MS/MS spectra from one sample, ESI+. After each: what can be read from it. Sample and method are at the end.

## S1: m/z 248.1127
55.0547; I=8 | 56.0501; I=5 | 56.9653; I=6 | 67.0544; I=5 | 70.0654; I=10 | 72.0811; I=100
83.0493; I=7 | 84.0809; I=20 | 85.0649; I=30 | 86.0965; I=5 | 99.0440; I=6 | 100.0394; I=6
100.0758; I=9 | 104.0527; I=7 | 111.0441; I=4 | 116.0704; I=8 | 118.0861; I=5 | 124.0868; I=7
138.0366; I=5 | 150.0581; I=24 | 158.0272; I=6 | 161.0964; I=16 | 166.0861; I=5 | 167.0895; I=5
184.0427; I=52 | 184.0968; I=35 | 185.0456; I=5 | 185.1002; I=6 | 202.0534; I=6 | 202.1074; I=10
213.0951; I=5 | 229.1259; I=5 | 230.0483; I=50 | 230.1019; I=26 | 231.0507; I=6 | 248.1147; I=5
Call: Ion formula probably C14H18NOS+. Retention 35 s.

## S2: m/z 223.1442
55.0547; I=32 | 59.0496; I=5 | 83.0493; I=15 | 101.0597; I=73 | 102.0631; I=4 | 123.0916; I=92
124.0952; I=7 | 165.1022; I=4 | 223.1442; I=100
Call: Ion formula probably C12H19N2O2+. Confidence 0.84. Retention 35 s.
Peaks:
- 223.1442: C12H19N2O2+ (precursor)
- 165.1022: C9H13N2O+ (C3H6O lost)
- 123.0916: C7H11N2+
- 101.0597: C5H9O2+
- 83.0493: C5H7O+
- 59.0496: C3H7O+
- 55.0547: C4H7+

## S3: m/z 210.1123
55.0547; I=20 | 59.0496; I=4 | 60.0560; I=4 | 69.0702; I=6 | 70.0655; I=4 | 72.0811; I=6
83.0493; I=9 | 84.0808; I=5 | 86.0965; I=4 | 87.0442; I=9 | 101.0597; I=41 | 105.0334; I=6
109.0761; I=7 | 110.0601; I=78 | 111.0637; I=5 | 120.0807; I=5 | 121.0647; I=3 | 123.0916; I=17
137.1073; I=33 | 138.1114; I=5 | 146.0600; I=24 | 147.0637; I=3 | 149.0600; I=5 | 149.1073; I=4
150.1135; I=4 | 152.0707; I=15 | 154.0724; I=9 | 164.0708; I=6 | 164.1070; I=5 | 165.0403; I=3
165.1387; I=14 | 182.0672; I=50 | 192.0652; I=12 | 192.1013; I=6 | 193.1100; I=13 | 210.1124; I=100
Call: Likely formula C11H15NO3 ([M+H]+, ion C11H16NO3+). Confidence 0.83. Retention 35 s.
Peaks:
- 210.1124: C11H16NO3+ (precursor)
- 193.1100: C11H15NO2+•
- 192.1013: C11H14NO2+ (H2O lost)
- 164.1070: C10H14NO+ (CH2O2 lost)
- 164.0708: C9H10NO2+ (C2H6O lost)
- 152.0707: C8H10NO2+ (C3H6O lost)
- 149.0600: C9H9O2+ (C2H7NO lost)
- 146.0600: C9H8NO+ (C2H8O2 lost)
- 121.0647: C8H9O+ (C3H7NO2 lost)
- 120.0807: C8H10N+ (C3H6O3 lost)
- 110.0601: C6H8NO+
- 105.0334: C7H5O+
- 101.0597: C5H9O2+
- 87.0442: C4H7O2+
- 86.0965: C5H12N+
- 84.0808: C5H10N+
- 83.0493: C5H7O+
- 72.0811: C4H10N+
- 70.0655: C4H8N+
- 69.0702: C5H9+
- 59.0496: C3H7O+
- 55.0547: C4H7+

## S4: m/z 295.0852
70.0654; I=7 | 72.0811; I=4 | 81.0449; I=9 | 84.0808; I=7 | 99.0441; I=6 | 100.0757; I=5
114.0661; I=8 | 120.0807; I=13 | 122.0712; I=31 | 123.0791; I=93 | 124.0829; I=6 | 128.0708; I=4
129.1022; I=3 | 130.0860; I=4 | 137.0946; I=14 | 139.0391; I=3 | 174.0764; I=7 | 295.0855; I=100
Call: Ion formula probably C12H15N4O3S+. Confidence 0.72. Retention 36 s.
Peaks:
- 295.0855: C12H15N4O3S+ (precursor)
- 137.0946: C7H11N3+•
- 130.0860: C6H12NO2+
- 128.0708: C6H10NO2+
- 123.0791: C6H9N3+•
- 122.0712: C6H8N3+
- 120.0807: C8H10N+
- 114.0661: C4H8N3O+
- 100.0757: C5H10NO+
- 99.0441: C5H7O2+
- 84.0808: C5H10N+
- 81.0449: C4H5N2+
- 72.0811: C4H10N+
- 70.0654: C4H8N+
Ranked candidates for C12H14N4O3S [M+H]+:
- Cc1ncc(Cn2c(C)c(CC(=O)O)sc2=O)c(N)n1 (in silico) 13%
- other 87%

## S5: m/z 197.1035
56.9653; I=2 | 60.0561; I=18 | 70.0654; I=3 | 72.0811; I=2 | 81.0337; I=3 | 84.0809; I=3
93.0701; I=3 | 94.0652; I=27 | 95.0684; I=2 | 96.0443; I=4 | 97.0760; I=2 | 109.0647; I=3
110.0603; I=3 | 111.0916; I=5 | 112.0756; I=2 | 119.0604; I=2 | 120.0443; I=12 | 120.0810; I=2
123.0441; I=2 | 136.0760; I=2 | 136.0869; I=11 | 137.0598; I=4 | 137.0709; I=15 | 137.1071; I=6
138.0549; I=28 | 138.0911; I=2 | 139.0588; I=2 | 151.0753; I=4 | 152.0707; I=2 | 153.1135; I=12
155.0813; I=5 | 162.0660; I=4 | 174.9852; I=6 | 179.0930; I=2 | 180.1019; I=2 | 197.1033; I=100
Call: Ion formula probably C8H13N4O2+. Confidence 0.75. Retention 36 s.
Peaks:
- 197.1033: C8H13N4O2+ (precursor)
- 179.0930: C8H11N4O+ (H2O lost)
- 162.0660: C8H8N3O+ (H2O + NH3 lost)
- 155.0813: C7H11N2O2+ (CH2N2 lost)
- 153.1135: C7H13N4+ (CO2 lost)
- 138.0549: C7H8NO2+ (CH5N3 lost)
- 137.0709: C7H9N2O+ (CH4N2O lost)
- 136.0869: C7H10N3+ (CH3NO2 lost)
- 120.0443: C7H6NO+ (CH7N3O lost)
- 119.0604: C7H7N2+ (CH6N2O2 lost)
- 112.0756: C6H10NO+ (C2H3N3O lost)
- 111.0916: C6H11N2+ (C2H2N2O2 lost)
- 110.0603: C6H8NO+ (C2H5N3O lost)
- 97.0760: C5H9N2+
- 96.0443: C5H6NO+
- 94.0652: C6H8N+
- 84.0809: C5H10N+
- 81.0337: C5H5O+
- 72.0811: C4H10N+
- 70.0654: C4H8N+

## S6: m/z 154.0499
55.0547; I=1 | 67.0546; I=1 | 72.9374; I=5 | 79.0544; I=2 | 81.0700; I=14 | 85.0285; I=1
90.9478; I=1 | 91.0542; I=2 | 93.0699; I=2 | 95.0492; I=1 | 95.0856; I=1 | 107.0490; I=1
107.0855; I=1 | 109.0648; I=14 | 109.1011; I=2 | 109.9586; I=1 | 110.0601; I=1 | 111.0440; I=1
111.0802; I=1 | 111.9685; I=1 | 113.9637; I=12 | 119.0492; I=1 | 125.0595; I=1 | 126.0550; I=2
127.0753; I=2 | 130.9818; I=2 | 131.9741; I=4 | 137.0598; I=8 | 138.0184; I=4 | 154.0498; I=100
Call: Ion formula probably C7H8NO3+. Retention 36 s.

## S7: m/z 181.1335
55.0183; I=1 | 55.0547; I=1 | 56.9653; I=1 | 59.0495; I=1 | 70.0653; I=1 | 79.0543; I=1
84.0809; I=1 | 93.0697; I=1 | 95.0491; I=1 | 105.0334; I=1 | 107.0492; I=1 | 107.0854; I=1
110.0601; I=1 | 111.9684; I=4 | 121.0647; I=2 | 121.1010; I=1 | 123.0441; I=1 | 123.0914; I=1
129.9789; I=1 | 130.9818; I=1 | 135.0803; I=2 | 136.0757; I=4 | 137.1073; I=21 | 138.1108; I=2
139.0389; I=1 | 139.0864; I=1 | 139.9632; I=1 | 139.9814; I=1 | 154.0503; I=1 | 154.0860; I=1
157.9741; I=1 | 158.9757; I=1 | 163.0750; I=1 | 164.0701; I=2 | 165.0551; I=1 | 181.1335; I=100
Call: Ion formula probably C10H17N2O+. Confidence 0.76. Retention 37 s.
Peaks:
- 181.1335: C10H17N2O+ (precursor)
- 137.1073: C8H13N2+ (C2H4O lost)
- 136.0757: C8H10NO+ (C2H7N lost)
- 135.0803: C9H11O+ (CH6N2 lost)
- 123.0914: C7H11N2+ (C3H6O lost)
- 121.0647: C8H9O+ (C2H8N2 lost)
- 107.0854: C8H11+ (C2H6N2O lost)
- 95.0491: C6H7O+ (C4H10N2 lost)
- 93.0697: C7H9+ (C3H8N2O lost)

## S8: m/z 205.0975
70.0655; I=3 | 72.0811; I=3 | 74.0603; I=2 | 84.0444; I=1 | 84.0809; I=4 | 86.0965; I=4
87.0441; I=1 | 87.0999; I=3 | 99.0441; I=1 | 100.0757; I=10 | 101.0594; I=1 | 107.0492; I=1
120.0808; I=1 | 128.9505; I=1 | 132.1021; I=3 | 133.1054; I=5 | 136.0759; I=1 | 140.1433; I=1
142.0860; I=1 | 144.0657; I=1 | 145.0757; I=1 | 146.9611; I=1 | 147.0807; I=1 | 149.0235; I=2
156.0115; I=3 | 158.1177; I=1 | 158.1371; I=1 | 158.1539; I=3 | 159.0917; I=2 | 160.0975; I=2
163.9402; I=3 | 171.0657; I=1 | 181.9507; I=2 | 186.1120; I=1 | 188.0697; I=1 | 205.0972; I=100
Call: Likely formula C11H12N2O2 ([M+H]+, ion C11H13N2O2+). Retention 38 s.

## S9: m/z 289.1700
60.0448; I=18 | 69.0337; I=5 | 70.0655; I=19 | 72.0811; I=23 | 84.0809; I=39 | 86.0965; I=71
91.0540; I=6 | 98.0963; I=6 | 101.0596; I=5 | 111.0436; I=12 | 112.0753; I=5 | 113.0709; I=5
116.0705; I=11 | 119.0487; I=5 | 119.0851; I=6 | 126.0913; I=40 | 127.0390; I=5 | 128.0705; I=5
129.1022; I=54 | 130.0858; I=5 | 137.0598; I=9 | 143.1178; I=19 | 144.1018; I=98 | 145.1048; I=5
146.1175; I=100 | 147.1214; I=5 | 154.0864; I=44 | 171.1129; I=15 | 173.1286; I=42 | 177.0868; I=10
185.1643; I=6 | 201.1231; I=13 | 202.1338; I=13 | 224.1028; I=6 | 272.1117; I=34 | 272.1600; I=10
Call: Fragments with one fitting formula: 119.0851 C9H11+, 116.0705 C5H10NO2+, 113.0709 C5H9N2O+, 98.0963 C6H12N+, 91.0540 C7H7+, 86.0965 C5H12N+, 84.0809 C5H10N+, 72.0811 C4H10N+, 70.0655 C4H8N+, 60.0448 C2H6NO+. Retention 39 s.

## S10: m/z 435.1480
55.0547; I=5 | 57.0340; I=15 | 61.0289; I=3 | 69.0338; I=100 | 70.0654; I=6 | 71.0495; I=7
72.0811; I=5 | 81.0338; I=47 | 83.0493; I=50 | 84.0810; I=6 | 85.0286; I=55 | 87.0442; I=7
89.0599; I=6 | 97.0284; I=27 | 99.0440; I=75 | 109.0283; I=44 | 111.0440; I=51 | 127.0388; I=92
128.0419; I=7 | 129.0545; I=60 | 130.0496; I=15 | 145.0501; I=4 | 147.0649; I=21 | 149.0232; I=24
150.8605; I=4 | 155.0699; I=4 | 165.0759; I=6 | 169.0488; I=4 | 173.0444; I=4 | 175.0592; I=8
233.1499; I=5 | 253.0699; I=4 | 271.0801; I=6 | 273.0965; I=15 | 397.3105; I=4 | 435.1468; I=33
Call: Ion formula probably C18H27O12+. Confidence 0.50. Retention 39 s.
Peaks:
- 435.1468: C18H27O12+ (precursor)
- 273.0965: C12H17O7+
- 271.0801: C12H15O7+
- 253.0699: C12H13O6+
- 175.0592: C7H11O5+
- 173.0444: C7H9O5+
- 169.0488: C8H9O4+
- 165.0759: C6H13O5+
- 155.0699: C8H11O3+
- 149.0232: C8H5O3+
- 147.0649: C6H11O4+
- 129.0545: C6H9O3+
- 127.0388: C6H7O3+
- 111.0440: C6H7O2+
- 109.0283: C6H5O2+
- 99.0440: C5H7O2+
- 97.0284: C5H5O2+
- 89.0599: C4H9O2+
- 87.0442: C4H7O2+
- 85.0286: C4H5O2+
- 83.0493: C5H7O+
- 81.0338: C5H5O+
- 71.0495: C4H7O+
- 69.0338: C4H5O+
- 57.0340: C3H5O+
- 55.0547: C4H7+

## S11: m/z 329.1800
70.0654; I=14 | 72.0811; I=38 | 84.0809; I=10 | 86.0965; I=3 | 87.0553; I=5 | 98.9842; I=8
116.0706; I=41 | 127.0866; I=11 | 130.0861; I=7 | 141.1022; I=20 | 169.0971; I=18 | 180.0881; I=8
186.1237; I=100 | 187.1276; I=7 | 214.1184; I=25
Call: [M+H]+ of C14H24N4O5; a weak lead is Asn-Val-Pro, CC(C)C(NC(=O)C(N)CC(N)=O)C(=O)N1CCCC1C(=O)O or something close to it. Confidence 0.60. Retention 40 s.
Peaks:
- 214.1184: C9H16N3O3+
- 186.1237: C8H16N3O2+
- 169.0971: C8H13N2O2+
- 141.1022: C7H13N2O+
- 130.0861: C6H12NO2+
- 127.0866: C6H11N2O+
- 116.0706: C5H10NO2+
- 87.0553: C3H7N2O+
- 84.0809: C5H10N+
- 72.0811: C4H10N+
- 70.0654: C4H8N+
Ranked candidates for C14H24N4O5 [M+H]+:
- Asn-Val-Pro, CC(C)C(NC(=O)C(N)CC(N)=O)C(=O)N1CCCC1C(=O)O 60%
- other 40%

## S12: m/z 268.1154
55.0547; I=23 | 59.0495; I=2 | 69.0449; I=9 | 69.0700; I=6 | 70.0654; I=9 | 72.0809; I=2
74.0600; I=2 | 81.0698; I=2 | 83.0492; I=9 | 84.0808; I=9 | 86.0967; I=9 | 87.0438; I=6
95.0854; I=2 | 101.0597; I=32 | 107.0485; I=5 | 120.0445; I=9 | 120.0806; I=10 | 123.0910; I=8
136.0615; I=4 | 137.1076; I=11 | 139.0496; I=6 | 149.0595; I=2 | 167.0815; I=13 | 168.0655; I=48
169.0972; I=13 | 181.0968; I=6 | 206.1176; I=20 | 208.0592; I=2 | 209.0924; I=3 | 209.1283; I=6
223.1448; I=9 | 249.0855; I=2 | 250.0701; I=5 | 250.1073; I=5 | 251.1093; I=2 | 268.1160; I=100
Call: Fragments with one fitting formula: 137.1076 C8H13N2+, 87.0438 C4H7O2+, 86.0967 C5H12N+, 84.0808 C5H10N+, 74.0600 C3H8NO+, 70.0654 C4H8N+, 69.0700 C5H9+, 69.0449 C3H5N2+, 55.0547 C4H7+. Retention 40 s.

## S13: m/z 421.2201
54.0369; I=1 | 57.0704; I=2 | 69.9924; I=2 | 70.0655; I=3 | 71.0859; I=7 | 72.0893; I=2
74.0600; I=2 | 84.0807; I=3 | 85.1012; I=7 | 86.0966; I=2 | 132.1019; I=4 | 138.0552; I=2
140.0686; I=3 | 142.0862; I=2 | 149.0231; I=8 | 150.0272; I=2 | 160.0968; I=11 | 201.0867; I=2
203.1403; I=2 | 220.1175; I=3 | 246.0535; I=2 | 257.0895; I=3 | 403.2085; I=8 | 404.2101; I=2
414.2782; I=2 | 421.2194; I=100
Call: Precursor loses H2O to 403.2085. Fragments with one fitting formula: 86.0966 C5H12N+, 85.1012 C6H13+, 84.0807 C5H10N+, 74.0600 C3H8NO+, 71.0859 C5H11+, 70.0655 C4H8N+, 57.0704 C4H9+. Retention 41 s.

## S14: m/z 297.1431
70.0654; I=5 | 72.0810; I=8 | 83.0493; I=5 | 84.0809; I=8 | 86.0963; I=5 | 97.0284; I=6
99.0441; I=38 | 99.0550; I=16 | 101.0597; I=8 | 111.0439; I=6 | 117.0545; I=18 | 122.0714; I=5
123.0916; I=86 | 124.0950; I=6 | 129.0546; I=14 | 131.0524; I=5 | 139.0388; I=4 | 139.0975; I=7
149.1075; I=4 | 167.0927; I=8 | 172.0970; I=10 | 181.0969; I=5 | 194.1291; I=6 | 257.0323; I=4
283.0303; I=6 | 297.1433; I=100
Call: Ion formula probably C14H21N2O5+. The call may need more than this one scan. Confidence 0.60. Retention 41 s.
Peaks:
- 297.1433: C14H21N2O5+ (precursor)
- 181.0969: C9H13N2O2+
- 172.0970: C8H14NO3+
- 149.1075: C9H13N2+
- 139.0388: C7H7O3+
- 129.0546: C6H9O3+
- 123.0916: C7H11N2+
- 117.0545: C5H9O3+
- 111.0439: C6H7O2+
- 101.0597: C5H9O2+
- 99.0550: C4H7N2O+
- 99.0441: C5H7O2+
- 97.0284: C5H5O2+
- 86.0963: C5H12N+
- 84.0809: C5H10N+
- 83.0493: C5H7O+
- 72.0810: C4H10N+
- 70.0654: C4H8N+

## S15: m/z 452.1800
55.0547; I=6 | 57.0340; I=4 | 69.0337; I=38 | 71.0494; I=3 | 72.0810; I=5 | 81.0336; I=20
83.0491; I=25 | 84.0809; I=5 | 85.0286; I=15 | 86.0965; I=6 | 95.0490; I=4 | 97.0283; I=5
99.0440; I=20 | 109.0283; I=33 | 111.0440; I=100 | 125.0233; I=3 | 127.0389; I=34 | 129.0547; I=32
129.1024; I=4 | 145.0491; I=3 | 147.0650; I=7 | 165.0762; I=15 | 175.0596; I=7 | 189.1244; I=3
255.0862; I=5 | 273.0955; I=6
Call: Fragments with one fitting formula: 86.0965 C5H12N+, 85.0286 C4H5O2+, 72.0810 C4H10N+, 55.0547 C4H7+. Ranked ion formulas (unconfirmed): C24H26N3O6+ (100% of fragment height). Retention 41 s.

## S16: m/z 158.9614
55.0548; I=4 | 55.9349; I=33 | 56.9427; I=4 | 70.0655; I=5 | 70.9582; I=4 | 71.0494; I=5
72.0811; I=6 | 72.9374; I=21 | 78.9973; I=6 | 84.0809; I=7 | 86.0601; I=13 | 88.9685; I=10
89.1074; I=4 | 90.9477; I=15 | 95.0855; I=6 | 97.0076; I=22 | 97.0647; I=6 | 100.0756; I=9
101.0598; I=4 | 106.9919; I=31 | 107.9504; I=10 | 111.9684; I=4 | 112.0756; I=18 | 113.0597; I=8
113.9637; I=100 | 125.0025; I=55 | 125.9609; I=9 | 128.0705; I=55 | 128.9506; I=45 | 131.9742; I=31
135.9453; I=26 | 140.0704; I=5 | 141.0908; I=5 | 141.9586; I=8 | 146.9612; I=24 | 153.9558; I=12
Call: Likely inorganic or metal-containing ion. Confidence 0.80. Retention 41 s.

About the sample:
Species: Rattus norvegicus
Instrument: Q Exactive
Preparation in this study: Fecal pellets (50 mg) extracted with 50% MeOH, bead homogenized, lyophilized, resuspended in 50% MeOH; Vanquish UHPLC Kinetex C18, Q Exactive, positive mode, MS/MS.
Material: feces
Project: ONR RatStudy
Keywords: Sleep Deprivation
